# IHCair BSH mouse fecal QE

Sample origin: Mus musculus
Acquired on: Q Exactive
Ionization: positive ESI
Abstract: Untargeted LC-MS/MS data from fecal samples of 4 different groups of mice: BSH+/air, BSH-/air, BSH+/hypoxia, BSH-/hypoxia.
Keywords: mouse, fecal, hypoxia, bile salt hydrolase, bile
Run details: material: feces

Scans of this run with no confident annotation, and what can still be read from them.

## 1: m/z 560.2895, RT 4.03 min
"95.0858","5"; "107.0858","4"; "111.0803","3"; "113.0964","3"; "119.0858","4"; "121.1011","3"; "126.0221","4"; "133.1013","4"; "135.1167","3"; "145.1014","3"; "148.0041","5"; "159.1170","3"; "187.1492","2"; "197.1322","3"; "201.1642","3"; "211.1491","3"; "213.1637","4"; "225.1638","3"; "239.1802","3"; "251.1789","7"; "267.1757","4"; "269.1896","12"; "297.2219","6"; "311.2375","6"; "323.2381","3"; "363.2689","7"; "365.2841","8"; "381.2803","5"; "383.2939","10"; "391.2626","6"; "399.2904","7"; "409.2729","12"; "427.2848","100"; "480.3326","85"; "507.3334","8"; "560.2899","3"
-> Precursor loses SO3 to 480.3326. Peaks explained: 480.3326 C27H46NO6+, 383.2939 C26H39O2+, 269.1896 C19H25O+. Composition C27H46NO9S+; not identified further.

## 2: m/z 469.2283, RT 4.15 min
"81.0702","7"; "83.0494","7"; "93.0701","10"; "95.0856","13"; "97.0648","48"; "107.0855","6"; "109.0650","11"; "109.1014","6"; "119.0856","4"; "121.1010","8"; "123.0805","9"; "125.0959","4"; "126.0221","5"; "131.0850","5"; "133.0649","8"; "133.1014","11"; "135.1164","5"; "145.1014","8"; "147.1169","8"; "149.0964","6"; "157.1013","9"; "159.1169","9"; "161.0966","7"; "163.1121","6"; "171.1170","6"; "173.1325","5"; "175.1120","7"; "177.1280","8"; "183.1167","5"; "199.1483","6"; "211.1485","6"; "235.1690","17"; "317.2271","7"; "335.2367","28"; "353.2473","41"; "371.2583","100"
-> Main product ions: 371.2583 C24H35O3+, 235.1690 C15H23O2+, 97.0648 C6H9O+, 95.0856 C7H11+. Ion C24H37O7S+, likely [M+H]+ of C24H36O7S; structure open. Likely class: Steroids and steroid derivatives.

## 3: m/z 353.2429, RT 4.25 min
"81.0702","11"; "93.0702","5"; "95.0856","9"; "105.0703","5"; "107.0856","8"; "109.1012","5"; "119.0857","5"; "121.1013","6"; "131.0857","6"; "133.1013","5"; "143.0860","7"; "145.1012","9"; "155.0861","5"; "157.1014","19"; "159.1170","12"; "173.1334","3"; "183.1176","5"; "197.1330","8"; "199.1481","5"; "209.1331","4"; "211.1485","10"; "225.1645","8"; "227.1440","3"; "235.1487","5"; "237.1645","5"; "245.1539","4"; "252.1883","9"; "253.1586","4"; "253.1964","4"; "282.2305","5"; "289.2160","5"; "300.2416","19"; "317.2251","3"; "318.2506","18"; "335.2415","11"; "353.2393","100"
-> Small ions: 159.1170 C12H15+, 145.1012 C11H13+, 143.0860 C11H11+, 131.0857 C10H11+, 121.1013 C9H13+, 107.0856 C8H11+, 95.0856 C7H11+, 81.0702 C6H9+.

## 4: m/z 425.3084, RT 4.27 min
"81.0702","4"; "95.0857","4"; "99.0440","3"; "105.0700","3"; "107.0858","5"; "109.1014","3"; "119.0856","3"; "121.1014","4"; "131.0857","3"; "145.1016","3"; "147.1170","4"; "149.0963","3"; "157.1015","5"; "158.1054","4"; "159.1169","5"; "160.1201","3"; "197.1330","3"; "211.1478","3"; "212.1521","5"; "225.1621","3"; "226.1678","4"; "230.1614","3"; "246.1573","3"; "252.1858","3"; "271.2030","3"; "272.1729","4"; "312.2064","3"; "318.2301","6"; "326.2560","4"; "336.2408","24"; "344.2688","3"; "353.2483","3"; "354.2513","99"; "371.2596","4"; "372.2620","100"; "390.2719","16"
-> Precursor loses H2O + NH3 to 390.2719. Best ion formula, uncertain: C24H42NO5+. What was isolated is the M+1 isotope of that ion.

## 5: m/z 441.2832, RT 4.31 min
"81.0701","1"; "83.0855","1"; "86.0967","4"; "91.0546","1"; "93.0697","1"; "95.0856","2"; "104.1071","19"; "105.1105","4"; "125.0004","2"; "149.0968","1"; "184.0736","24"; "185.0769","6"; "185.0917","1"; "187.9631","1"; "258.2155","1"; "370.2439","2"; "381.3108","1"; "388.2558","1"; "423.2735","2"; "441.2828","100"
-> Small ions: 104.1071 C5H14NO+, 95.0856 C7H11+, 86.0967 C5H12N+.

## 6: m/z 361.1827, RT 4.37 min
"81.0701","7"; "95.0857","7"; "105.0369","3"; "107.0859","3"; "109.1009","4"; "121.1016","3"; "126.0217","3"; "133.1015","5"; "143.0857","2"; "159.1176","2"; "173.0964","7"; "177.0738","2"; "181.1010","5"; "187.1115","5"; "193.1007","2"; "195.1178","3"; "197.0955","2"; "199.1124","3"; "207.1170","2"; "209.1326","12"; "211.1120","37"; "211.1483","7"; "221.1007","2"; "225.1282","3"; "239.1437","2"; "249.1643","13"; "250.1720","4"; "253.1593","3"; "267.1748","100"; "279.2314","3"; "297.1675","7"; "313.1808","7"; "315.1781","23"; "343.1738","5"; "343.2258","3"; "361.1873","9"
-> Precursor loses CH2O2 to 315.1781. Ranked ion formulas (unconfirmed): C21H29O3S+ 0.71. If C21H29O3S+: peaks explained: 315.1781 C20H27OS+, 313.1808 C20H25O3+, 267.1748 C19H23O+, 249.1643 C19H21+, 211.1120 C15H15O+, 209.1326 C16H17+.

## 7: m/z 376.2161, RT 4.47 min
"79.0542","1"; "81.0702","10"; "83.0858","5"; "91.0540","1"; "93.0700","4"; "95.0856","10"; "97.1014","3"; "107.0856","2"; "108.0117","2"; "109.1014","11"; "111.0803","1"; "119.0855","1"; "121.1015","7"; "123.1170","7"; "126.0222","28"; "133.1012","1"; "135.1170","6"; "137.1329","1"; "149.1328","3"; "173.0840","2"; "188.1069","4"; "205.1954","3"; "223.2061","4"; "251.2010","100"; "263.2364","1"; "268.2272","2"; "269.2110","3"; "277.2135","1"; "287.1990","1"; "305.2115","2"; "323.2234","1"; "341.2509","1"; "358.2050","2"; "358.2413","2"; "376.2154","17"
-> Peaks explained: 251.2010 C16H27O2+, 126.0222 C2H8NO3S+, 109.1014 C8H13+, 81.0702 C6H9+. A weak lead: FA 16:2;O amide of taurine, C18H33NO5S, [M+H]+.

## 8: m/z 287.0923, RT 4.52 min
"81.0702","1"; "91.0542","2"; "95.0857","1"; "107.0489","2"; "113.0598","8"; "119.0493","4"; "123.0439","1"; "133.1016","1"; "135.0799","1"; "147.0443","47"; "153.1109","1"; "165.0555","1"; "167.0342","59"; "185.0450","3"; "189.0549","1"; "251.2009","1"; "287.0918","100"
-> Fragment formulas: 185.0450 C8H9O5+, 167.0342 C8H7O4+, 147.0443 C9H7O2+, 119.0493 C8H7O+, 113.0598 C6H9O2+. Likely Sakuranetin, COc1cc(O)c2c(c1)OC(c1ccc(O)cc1)CC2=O (C16H14O5, [M+H]+). Likely class: Flavonoids.
Chance of each structure for C16H14O5 [M+H]+: 0.73 Sakuranetin, COc1cc(O)c2c(c1)OC(c1ccc(O)cc1)CC2=O; 0.27 none of these

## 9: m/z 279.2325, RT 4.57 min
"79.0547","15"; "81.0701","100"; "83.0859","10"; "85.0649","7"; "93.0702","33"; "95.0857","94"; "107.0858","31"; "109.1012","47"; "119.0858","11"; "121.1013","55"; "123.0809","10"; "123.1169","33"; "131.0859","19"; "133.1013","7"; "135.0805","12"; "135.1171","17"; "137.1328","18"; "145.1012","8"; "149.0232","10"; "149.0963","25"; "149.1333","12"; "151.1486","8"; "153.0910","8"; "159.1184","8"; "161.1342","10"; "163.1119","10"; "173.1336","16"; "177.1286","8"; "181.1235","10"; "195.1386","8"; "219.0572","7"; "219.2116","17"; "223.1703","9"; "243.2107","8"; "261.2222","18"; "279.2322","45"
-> Precursor loses H2O to 261.2222, C2H4O2 to 219.2116. Main product ions: 121.1013 C9H13+, 95.0857 C7H11+, 81.0701 C6H9+. Probably FA 18:3, C18H30O2, as [M+H]+.

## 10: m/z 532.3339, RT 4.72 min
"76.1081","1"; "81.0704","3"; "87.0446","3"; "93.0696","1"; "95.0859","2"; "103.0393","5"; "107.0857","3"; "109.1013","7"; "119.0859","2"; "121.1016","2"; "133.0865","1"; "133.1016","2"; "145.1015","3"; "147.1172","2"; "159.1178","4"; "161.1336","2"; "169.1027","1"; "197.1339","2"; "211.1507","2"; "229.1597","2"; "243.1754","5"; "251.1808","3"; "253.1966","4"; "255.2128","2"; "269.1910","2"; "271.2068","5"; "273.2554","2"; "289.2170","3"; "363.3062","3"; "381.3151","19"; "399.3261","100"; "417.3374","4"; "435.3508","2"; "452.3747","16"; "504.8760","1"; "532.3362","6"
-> Fragment formulas: 452.3747 C27H50NO4+, 243.1754 C17H23O+, 109.1013 C8H13+, 103.0393 C4H7O3+. Ion C27H50NO7S+, likely [M+NH4]+ of C27H46O7S; structure open.

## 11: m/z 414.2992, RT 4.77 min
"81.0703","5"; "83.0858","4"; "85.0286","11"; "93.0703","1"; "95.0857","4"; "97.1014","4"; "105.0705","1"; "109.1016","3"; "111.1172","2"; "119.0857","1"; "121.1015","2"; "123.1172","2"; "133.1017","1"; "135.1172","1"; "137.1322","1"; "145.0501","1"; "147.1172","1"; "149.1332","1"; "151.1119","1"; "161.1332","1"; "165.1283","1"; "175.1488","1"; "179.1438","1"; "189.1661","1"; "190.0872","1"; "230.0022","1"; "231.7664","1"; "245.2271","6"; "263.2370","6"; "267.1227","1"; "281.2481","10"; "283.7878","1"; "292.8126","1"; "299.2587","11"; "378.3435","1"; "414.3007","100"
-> Small ions: 123.1172 C9H15+, 121.1015 C9H13+, 109.1016 C8H13+, 97.1014 C7H13+, 95.0857 C7H11+, 85.0286 C4H5O2+, 83.0858 C6H11+, 81.0703 C6H9+. Ranked ion formulas (unconfirmed): C26H40NO3+ 0.49; C19H45NO6P+ 0.26.

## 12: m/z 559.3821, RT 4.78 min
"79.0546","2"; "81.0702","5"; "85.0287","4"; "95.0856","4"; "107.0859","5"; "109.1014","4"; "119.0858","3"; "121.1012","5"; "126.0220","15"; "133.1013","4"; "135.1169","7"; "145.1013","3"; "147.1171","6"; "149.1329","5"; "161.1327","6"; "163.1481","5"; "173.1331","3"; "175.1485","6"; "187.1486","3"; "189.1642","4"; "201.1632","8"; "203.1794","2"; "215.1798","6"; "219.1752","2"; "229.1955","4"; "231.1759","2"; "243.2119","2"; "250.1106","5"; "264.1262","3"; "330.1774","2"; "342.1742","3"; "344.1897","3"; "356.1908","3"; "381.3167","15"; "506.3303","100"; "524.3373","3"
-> Small ions: 163.1481 C12H19+, 161.1327 C12H17+, 147.1171 C11H15+, 135.1169 C10H15+, 107.0859 C8H11+, 81.0702 C6H9+.

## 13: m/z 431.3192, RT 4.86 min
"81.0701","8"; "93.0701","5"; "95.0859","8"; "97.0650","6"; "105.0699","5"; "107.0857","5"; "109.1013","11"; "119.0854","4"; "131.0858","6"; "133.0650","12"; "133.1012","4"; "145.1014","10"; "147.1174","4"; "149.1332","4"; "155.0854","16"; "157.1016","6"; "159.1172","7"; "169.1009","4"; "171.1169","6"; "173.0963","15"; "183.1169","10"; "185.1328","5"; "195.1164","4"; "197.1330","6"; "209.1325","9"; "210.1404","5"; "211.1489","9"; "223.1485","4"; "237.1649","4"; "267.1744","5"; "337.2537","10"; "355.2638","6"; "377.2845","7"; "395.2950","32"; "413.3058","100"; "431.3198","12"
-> Small ions: 171.1169 C13H15+, 159.1172 C12H15+, 157.1016 C12H13+, 155.0854 C12H11+, 145.1014 C11H13+, 109.1013 C8H13+, 95.0859 C7H11+, 81.0701 C6H9+.

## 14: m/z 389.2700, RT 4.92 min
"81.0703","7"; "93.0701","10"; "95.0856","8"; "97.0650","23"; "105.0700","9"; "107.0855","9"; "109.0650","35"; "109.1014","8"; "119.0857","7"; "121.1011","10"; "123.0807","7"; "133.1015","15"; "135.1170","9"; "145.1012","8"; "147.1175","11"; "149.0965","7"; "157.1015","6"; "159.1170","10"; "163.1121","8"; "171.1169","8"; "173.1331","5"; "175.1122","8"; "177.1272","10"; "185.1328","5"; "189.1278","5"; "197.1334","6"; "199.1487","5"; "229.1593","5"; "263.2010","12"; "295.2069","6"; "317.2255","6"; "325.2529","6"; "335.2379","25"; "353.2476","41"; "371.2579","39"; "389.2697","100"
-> Precursor loses 3 H2O to 335.2379, CH2O2 + H2O to 325.2529. Assigned ions: 371.2579 C24H35O3+, 353.2476 C24H33O2+, 335.2379 C24H31O+, 133.1015 C10H13+, 109.0650 C7H9O+, 97.0650 C6H9O+. [M+H]+ of C24H36O4; a weak lead is 7alpha-hydroxy-3-oxochol-4-en-24-oate, CC(CCC(=O)O)C1CCC2C3C(O)CC4=CC(=O)CCC4(C)C3CCC12C or something close to it. Likely class: Steroids and steroid derivatives.
Chance of each structure for C24H36O4 [M+H]+: 0.30 7alpha-hydroxy-3-oxochol-4-en-24-oate, CC(CCC(=O)O)C1CCC2C3C(O)CC4=CC(=O)CCC4(C)C3CCC12C; 0.11 6beta-Hydroxy-3-oxochol-4-en-24-oic Acid, CC(CCC(=O)O)C1CCC2C3CC(O)C4=CC(=O)CCC4(C)C3CCC12C; 0.10 3,12-Diketocholanic acid, CC(CCC(=O)O)C1CCC2C3CCC4CC(=O)CCC4(C)C3CC(=O)C12C; 0.07 3beta-Hydroxy-11-oxo-5beta-chol-8-en-24-oic Acid, CC(CCC(=O)O)C1CCC2C3=C(C(=O)CC21C)C1(C)CCC(O)CC1CC3; 0.05 CC(CCC(=O)O)C1CCC2C3CCC4=CC(=O)CCC4(C)C3(O)CCC12C; 0.37 none of these

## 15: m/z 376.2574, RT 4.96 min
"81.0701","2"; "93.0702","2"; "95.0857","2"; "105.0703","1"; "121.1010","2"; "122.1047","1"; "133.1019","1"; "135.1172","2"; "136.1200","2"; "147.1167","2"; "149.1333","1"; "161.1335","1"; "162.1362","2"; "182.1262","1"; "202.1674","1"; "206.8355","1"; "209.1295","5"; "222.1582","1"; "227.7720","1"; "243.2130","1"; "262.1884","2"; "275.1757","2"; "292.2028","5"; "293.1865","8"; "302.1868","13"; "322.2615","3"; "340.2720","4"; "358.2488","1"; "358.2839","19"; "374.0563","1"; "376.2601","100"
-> Peaks explained: 302.1868 C17H24N3O2+, 293.1865 C16H25N2O3+, 292.2028 C16H26N3O2+, 209.1295 C11H17N2O2+. Best ion formula, uncertain: C21H34N3O3+.
